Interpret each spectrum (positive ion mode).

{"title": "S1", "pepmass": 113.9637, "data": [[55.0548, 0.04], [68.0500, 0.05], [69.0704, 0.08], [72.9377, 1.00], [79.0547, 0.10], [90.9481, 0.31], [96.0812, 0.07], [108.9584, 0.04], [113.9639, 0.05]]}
Reads as iron adduct ion (FeC2H4NO+). Estimated probability 0.97. Observed at 3.7 min.

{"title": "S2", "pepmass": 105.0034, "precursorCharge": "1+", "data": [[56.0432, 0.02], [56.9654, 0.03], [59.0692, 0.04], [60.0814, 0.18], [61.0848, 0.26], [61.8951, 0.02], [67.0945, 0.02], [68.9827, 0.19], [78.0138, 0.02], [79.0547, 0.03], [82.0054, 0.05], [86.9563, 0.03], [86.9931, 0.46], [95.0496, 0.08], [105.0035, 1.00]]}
Precursor loses H2O to 86.9931, 2 H2O to 68.9827. Observed at 3.8 min.

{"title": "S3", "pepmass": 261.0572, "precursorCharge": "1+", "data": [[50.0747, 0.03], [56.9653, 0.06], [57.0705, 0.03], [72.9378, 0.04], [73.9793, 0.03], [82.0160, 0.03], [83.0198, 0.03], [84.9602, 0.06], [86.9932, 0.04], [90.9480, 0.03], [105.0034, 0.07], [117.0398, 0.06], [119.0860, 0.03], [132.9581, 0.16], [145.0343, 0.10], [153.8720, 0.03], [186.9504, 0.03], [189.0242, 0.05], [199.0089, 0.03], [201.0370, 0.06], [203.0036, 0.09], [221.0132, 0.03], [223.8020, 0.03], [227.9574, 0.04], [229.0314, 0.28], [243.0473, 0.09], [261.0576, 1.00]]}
C8H14NaO8+; most likely C8H14O8 as [M+Na]+. No structure assigned. Observed at 3.8 min.

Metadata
Sample origin: Arabidopsis thaliana
MS platform: Q Exactive
Extract: methanol-water (1:1)
Method: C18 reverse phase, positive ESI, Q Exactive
Time: 0 h after wounding
Setting: far-red enriched light
Treatment: wounding
Genotype: sulfotransferase 2a mutant
Material: leaves
Data set: Athaliana WT mutant 0-6h positive mode
Accession: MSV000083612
